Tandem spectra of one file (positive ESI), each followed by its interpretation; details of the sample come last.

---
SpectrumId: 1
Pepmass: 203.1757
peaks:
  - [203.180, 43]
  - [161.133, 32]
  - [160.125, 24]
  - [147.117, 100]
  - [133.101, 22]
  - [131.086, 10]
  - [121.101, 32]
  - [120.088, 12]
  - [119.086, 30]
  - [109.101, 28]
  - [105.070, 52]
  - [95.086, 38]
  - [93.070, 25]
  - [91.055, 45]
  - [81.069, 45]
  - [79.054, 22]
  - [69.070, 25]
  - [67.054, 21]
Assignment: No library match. No confident formula. Low-mass fragments fit 109.101 C8H13+, 95.086 C7H11+, 81.069 C6H9+, 69.070 C5H9+, 67.054 C5H7+. Elutes at 545 s.

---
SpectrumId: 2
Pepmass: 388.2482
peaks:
  - [386.191, 5]
  - [299.206, 4]
  - [288.133, 4]
  - [253.914, 5]
  - [177.113, 13, "C8H17O4+ (*CCOCCOCCOCCO)"]
  - [160.094, 4]
  - [149.024, 28, "C8H5O3+"]
  - [147.067, 4]
  - [134.090, 4]
  - [133.086, 58, "C6H13O3+ (*CCOCCOCCO)"]
  - [120.083, 4]
  - [107.070, 7, "C4H11O3+ (*OCCOCCO)"]
  - [101.060, 4]
  - [89.060, 100, "C4H9O2+ (*CCOCCO)"]
  - [87.045, 8]
  - [85.078, 4]
  - [70.065, 5]
  - [45.033, 62, "C2H5O+"]
Assignment: Likely Octaethylene glycol, OCCOCCOCCOCCOCCOCCOCCOCCO (C16H34O9, [M+NH4]+). Likely class: Organooxygen compounds. Elutes at 320 s.
Structure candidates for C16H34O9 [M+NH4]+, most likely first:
- Octaethylene glycol, OCCOCCOCCOCCOCCOCCOCCOCCO 84%
- not listed 16%

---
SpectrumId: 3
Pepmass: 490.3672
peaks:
  - [490.374, 100, "C26H52NO7+ (precursor)"]
  - [132.102, 10, "C6H14NO2+"]
  - [105.111, 3]
  - [104.107, 52, "C5H14NO+"]
  - [86.097, 3, "C5H12N+"]
Assignment: [M+H]+ of C26H51NO7; probably LDGCC 16:0, CCCCCCCCCCCCCCCC(=O)OCC(O)COC(OCC[N+](C)(C)C)C(=O)[O-] or a near isomer. Elutes at 524 s.
Structure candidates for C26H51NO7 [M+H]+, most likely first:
- LDGCC 16:0, CCCCCCCCCCCCCCCC(=O)OCC(O)COC(OCC[N+](C)(C)C)C(=O)[O-] 84%
- not listed 16%

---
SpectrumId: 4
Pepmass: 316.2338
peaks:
  - [298.229, 4, "C19H28N3+ (H2O lost)"]
  - [275.106, 4]
  - [213.127, 2]
  - [157.059, 2]
  - [157.000, 2]
  - [138.987, 3]
  - [138.066, 9, "C6H8N3O+"]
  - [133.063, 2]
  - [113.090, 5]
  - [112.087, 86, "C5H10N3+"]
  - [107.085, 3]
  - [96.063, 6]
  - [95.060, 100, "C5H7N2+"]
  - [91.055, 3]
  - [83.060, 3]
  - [81.069, 3]
  - [69.070, 3]
Assignment: C19H30N3O+; most likely C19H29N3O as [M+H]+. No structure assigned. Elutes at 438 s.

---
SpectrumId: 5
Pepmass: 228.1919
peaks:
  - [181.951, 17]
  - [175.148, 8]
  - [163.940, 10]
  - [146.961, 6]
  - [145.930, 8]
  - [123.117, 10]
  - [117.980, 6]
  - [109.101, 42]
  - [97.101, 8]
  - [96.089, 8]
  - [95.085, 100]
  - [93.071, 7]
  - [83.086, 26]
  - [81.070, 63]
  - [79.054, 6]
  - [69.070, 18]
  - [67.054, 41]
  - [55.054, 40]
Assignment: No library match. No confident formula. Elutes at 467 s.

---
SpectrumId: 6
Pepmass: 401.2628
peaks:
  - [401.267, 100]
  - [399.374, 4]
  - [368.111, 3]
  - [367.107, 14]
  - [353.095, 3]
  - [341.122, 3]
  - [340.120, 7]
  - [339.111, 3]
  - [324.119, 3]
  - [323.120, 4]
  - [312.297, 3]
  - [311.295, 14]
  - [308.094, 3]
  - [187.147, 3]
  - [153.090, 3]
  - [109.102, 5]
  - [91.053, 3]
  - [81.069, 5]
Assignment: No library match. No confident formula. Low-mass fragments fit 109.102 C8H13+, 91.053 C7H7+, 81.069 C6H9+. Elutes at 554 s.

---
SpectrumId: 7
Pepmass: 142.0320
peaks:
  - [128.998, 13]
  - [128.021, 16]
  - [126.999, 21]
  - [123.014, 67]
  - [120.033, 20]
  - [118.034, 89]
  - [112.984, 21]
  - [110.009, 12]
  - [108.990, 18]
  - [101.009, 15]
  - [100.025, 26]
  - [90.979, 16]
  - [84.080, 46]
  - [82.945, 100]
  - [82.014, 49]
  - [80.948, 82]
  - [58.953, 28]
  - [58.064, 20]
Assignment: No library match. No confident formula. Elutes at 68 s.

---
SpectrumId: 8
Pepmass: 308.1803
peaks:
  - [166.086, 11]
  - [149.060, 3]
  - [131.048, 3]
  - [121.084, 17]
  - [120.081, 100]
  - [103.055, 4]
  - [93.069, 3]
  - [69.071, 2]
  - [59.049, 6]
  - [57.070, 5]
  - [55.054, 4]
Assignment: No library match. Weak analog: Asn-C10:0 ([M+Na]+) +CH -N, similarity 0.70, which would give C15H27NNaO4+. No confident formula. Low-mass fragments fit 120.081 C8H10N+, 59.049 C3H7O+. Elutes at 484 s.

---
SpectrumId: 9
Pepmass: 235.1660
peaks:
  - [193.128, 14]
  - [191.109, 12]
  - [181.085, 12]
  - [179.105, 100, "C11H15O2+ (C4H8 lost)"]
  - [165.091, 17, "C10H13O2+ (C5H10 lost)"]
  - [161.129, 11]
  - [161.096, 14, "C11H13O+ (C4H10O lost)"]
  - [150.135, 12]
  - [147.117, 12, "C11H15+ (C4H8O2 lost)"]
  - [133.100, 16, "C10H13+"]
  - [123.044, 13, "C7H7O2+"]
  - [113.059, 13, "C6H9O2+"]
  - [95.049, 11, "C6H7O+"]
  - [93.071, 34]
  - [91.057, 14]
  - [81.070, 34, "C6H9+"]
  - [77.007, 12]
  - [57.070, 75, "C4H9+"]
Assignment: Best ion formula, uncertain: C15H23O2+. This scan alone may not settle the call. Elutes at 558 s.

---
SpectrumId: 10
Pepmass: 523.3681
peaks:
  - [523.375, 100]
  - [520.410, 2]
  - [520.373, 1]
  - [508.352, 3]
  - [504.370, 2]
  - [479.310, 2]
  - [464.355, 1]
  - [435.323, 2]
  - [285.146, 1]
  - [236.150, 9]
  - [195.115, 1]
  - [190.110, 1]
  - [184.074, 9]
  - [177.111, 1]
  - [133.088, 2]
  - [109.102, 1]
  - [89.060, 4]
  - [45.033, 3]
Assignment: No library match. No confident formula. Low-mass fragments fit 109.102 C8H13+, 89.060 C4H9O2+, 45.033 C2H5O+. Elutes at 548 s.

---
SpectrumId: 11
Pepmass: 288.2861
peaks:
  - [288.290, 100, "C17H38NO2+ (precursor)"]
  - [242.247, 27, "C15H32NO+ (C2H6O lost)"]
  - [203.128, 7]
  - [196.079, 12]
  - [145.100, 8]
  - [121.101, 6, "C9H13+"]
  - [116.071, 15]
  - [107.087, 6]
  - [106.086, 44]
  - [102.055, 8]
  - [88.076, 17]
  - [85.101, 10, "C6H13+"]
  - [81.069, 11, "C6H9+"]
  - [71.086, 13, "C5H11+"]
  - [70.065, 15]
  - [58.065, 7]
  - [57.070, 7, "C4H9+"]
  - [55.054, 7, "C4H7+"]
Assignment: Best ion formula, uncertain: C17H38NO2+. This scan alone may not settle the call. Elutes at 449 s.

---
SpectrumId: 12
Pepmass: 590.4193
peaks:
  - [447.260, 12, "C22H39O9+"]
  - [335.258, 8]
  - [292.237, 16]
  - [291.233, 85, "C19H31O2+"]
  - [247.206, 40, "C17H27O+"]
  - [221.139, 8]
  - [209.119, 14, "C15H15N+•"]
  - [177.112, 36]
  - [165.091, 30, "C10H13O2+"]
  - [147.080, 9, "C10H11O+"]
  - [133.086, 100]
  - [121.065, 20, "C8H9O+"]
  - [89.060, 97]
  - [87.045, 13]
  - [85.102, 21, "C6H13+"]
  - [71.085, 26, "C5H11+"]
  - [57.070, 13, "C4H9+"]
  - [45.033, 29, "C2H5O+"]
Assignment: [M+NH4]+ of C31H56O9; a weak lead is CCCCCCCCCc1ccc(OCCOCCOCCOCCOCCOCCOCCOCCO)cc1 or something close to it. Likely class: Phenol ethers. Elutes at 587 s.
Structure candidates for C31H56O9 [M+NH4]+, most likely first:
- CCCCCCCCCc1ccc(OCCOCCOCCOCCOCCOCCOCCOCCO)cc1 30%
- CCCCCCC(C)(C)c1ccc(OCCOCCOCCOCCOCCOCCOCCOCCO)cc1 20%
- not listed 50%

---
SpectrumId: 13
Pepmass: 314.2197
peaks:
  - [283.905, 4]
  - [212.202, 21]
  - [175.963, 4]
  - [172.994, 6]
  - [159.081, 11, "C11H11O+"]
  - [157.000, 4]
  - [119.082, 5]
  - [112.087, 98, "C5H10N3+"]
  - [97.065, 6]
  - [96.065, 14]
  - [95.086, 4, "C7H11+"]
  - [95.061, 100, "C5H7N2+"]
  - [93.071, 11]
  - [85.104, 4]
  - [85.027, 4]
  - [83.060, 15, "C4H7N2+"]
  - [79.055, 7]
  - [73.030, 4]
Assignment: C19H28N3O+; most likely C19H27N3O as [M+H]+. No structure assigned. Elutes at 426 s.

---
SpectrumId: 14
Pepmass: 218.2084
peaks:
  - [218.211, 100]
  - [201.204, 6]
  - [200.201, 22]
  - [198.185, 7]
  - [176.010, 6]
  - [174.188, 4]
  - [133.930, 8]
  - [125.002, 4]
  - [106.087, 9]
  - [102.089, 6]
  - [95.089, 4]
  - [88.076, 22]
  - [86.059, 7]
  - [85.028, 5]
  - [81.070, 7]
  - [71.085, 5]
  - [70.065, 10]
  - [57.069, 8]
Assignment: Best ion formula, uncertain: C12H28NO2+. This scan alone may not settle the call. Elutes at 363 s.

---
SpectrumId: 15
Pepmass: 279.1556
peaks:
  - [190.051, 3]
  - [167.035, 5]
  - [150.027, 11]
  - [149.024, 100, "C8H5O3+"]
  - [57.070, 12, "C4H9+"]
Assignment: [M+H]+ of C16H22O4; a weak lead is Dibutyl phthalate, CCCCOC(=O)c1ccccc1C(=O)OCCCC or something close to it. Elutes at 579 s.
Structure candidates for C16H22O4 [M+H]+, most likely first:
- Dibutyl phthalate, CCCCOC(=O)c1ccccc1C(=O)OCCCC 55%
- Diisobutyl phthalate, CC(C)COC(=O)c1ccccc1C(=O)OCC(C)C 11%
- not listed 34%

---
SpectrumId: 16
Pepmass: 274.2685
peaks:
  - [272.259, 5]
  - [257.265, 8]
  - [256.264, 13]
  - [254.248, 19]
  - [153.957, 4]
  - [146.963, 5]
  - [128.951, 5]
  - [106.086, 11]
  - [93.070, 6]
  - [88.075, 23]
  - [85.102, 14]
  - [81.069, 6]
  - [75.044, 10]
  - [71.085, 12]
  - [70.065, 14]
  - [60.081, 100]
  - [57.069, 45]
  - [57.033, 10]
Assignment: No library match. No confident formula. Low-mass fragments fit 71.085 C5H11+, 70.065 C4H8N+, 60.081 C3H10N+, 57.069 C4H9+, 57.033 C3H5O+. Elutes at 446 s.

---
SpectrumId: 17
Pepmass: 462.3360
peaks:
  - [462.343, 100, "C24H48NO7+ (precursor)"]
  - [460.277, 1]
  - [301.147, 2]
  - [300.151, 5]
  - [299.149, 5]
  - [281.138, 1]
  - [263.128, 1]
  - [172.014, 2]
  - [171.014, 5]
  - [155.019, 1]
  - [153.003, 2, "C3H5O7+"]
  - [138.008, 1]
  - [137.008, 3, "C3H5O6+"]
  - [132.102, 12, "C6H14NO2+"]
  - [121.013, 4, "C3H5O5+"]
  - [105.111, 2]
  - [104.107, 46, "C5H14NO+"]
  - [86.096, 2, "C5H12N+"]
Assignment: [M+H]+ of C24H47NO7; a weak lead is LDGCC 14:0, CCCCCCCCCCCCCC(=O)OCC(O)COC(OCC[N+](C)(C)C)C(=O)[O-] or something close to it. This scan alone may not settle the call. Elutes at 496 s.
Structure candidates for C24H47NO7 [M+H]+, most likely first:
- LDGCC 14:0, CCCCCCCCCCCCCC(=O)OCC(O)COC(OCC[N+](C)(C)C)C(=O)[O-] 54%
- not listed 46%

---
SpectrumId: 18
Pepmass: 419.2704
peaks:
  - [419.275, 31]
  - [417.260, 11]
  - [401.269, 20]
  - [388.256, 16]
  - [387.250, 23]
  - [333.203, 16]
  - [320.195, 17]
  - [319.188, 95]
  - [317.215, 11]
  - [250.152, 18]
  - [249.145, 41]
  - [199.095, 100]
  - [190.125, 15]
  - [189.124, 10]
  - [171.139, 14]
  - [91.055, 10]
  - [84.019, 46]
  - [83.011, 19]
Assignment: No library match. No confident formula. Low-mass fragments fit 91.055 C7H7+. Elutes at 541 s.

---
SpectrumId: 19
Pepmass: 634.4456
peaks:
  - [335.258, 12, "C21H35O3+"]
  - [292.236, 23]
  - [291.232, 93, "C19H31O2+"]
  - [273.221, 8, "C19H29O+"]
  - [247.207, 48, "C17H27O+"]
  - [221.137, 8, "C10H21O5+"]
  - [209.118, 10, "C12H17O3+"]
  - [177.112, 46, "C8H17O4+"]
  - [165.092, 22, "C10H13O2+"]
  - [147.079, 8, "C10H11O+"]
  - [133.086, 90, "C6H13O3+"]
  - [121.065, 12, "C8H9O+"]
  - [89.060, 100, "C4H9O2+"]
  - [87.045, 14, "C4H7O2+"]
  - [85.102, 21, "C6H13+"]
  - [71.086, 28, "C5H11+"]
  - [57.070, 14, "C4H9+"]
  - [45.033, 35, "C2H5O+"]
Assignment: Tentatively Nonoxynol-9, CCCCCCCCCc1ccc(OCCOCCOCCOCCOCCOCCOCCOCCOCCO)cc1 (C33H60O10, [M+NH4]+). Elutes at 584 s.
Structure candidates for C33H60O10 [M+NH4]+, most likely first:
- Nonoxynol-9, CCCCCCCCCc1ccc(OCCOCCOCCOCCOCCOCCOCCOCCOCCO)cc1 52%
- CCC(C)CCC(CC)c1ccc(OCCOCCOCCOCCOCCOCCOCCOCCOCCO)cc1 7%
- CCC(C)CC(C)(CC)c1ccc(OCCOCCOCCOCCOCCOCCOCCOCCOCCO)cc1 6%
- CCCCCCC(C)(C)c1ccc(OCCOCCOCCOCCOCCOCCOCCOCCOCCO)cc1 5%
- not listed 30%

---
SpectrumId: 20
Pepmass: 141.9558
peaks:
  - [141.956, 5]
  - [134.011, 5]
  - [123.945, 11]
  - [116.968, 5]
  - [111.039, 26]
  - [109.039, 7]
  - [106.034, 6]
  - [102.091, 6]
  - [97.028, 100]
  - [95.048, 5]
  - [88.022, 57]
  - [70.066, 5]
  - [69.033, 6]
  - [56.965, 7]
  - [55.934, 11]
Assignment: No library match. No confident formula. Mass differences fit H2O to 123.945. Elutes at 4 s.

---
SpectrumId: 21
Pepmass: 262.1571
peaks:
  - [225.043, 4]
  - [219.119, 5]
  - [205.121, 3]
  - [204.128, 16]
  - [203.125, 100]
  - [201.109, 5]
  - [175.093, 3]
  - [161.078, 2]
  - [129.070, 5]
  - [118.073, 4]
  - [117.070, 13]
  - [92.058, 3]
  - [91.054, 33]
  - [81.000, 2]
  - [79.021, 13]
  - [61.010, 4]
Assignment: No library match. No confident formula. Low-mass fragments fit 129.070 C10H9+, 117.070 C9H9+, 91.054 C7H7+. Elutes at 454 s.

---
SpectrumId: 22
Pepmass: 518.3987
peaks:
  - [518.406, 100, "C28H56NO7+ (precursor)"]
  - [516.326, 1]
  - [515.319, 2]
  - [337.276, 1]
  - [264.244, 1]
  - [263.240, 2]
  - [245.225, 2, "C18H29+"]
  - [236.153, 1]
  - [184.073, 5, "C9H12O4+•"]
  - [177.112, 1]
  - [133.086, 1]
  - [132.102, 10, "C6H14NO2+"]
  - [123.117, 1]
  - [104.107, 33, "C5H14NO+"]
  - [95.086, 1]
  - [93.069, 1]
  - [89.060, 2]
  - [86.096, 2, "C5H12N+"]
Assignment: Best ion formula, uncertain: C28H56NO7+. Elutes at 556 s.

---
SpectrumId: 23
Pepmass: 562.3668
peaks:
  - [562.375, 100, "C32H52NO7+ (precursor)"]
  - [178.107, 5, "C7H16NO4+"]
  - [133.106, 1]
  - [132.102, 19, "C6H14NO2+"]
  - [105.110, 2]
  - [104.107, 50, "C5H14NO+"]
  - [86.097, 2, "C5H12N+"]
Assignment: [M+H]+ of C32H51NO7; a weak lead is LDGCC 22:6, CCC=CCC=CCC=CCC=CCC=CCC=CCCC(=O)OCC(O)COC(OCC[N+](C)(C)C)C(=O)[O-] or something close to it. Elutes at 510 s.
Structure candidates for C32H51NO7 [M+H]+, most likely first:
- LDGCC 22:6, CCC=CCC=CCC=CCC=CCC=CCC=CCCC(=O)OCC(O)COC(OCC[N+](C)(C)C)C(=O)[O-] 65%
- CCC=CCC=CCC=CCC=CCC=CCC=CCCC(=O)OC(CO)COC(OCC[N+](C)(C)C)C(=O)[O-] (in silico) 3%
- not listed 32%

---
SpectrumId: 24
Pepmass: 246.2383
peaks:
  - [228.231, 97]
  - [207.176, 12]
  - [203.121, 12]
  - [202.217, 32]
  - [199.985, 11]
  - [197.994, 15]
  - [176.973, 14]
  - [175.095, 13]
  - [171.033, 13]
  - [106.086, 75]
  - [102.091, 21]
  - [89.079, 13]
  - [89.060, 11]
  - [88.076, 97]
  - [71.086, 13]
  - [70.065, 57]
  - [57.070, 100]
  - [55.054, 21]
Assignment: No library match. No confident formula. Elutes at 407 s.

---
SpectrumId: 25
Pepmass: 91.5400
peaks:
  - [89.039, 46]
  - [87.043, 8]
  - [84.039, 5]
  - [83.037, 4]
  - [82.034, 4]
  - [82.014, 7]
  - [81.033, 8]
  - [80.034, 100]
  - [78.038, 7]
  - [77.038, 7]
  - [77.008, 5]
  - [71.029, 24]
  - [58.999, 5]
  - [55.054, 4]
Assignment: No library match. No confident formula. Elutes at 96 s.

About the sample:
Species: Taonia atomaria
MS platform: LCMS q-Tof
Preparation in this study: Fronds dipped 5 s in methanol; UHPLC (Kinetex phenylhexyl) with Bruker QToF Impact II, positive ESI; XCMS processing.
Extract: methanol, 5 s dip
Material: algal surface extract
Project: Taonia atomaria surface metabolome 2017 monitoring
Repository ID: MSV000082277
